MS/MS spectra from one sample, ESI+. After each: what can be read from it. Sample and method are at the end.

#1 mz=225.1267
183.114 (7), 179.086 (12, C14H11+ (loss of C2H6O)), 134.071 (21), 133.065 (100, C9H9O+ (loss of C7H8)), 123.082 (14), 106.077 (7), 105.070 (13, C8H9+ (loss of C8H8O)), 105.035 (40), 104.060 (7), 103.055 (27, C8H7+ (loss of C8H10O))
Annotation?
C16H17O+; most likely C16H16O as [M+H]+. No structure assigned. tR 6.0 min.

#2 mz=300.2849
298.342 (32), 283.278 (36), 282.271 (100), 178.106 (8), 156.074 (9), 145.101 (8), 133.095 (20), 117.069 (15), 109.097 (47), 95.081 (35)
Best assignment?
Unassigned. tR 6.6 min.

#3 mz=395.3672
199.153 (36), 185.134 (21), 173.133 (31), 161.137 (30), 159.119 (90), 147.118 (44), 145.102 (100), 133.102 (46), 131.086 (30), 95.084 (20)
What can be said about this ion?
Best ion formula, uncertain: C29H47+. A better scan would help confirm this. Some main peaks are unassigned, so the spectrum may be mixed. tR 7.1 min.

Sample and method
Organism: Actinomycetes
Project: T ISH SEVEN STRAIN MODELLING
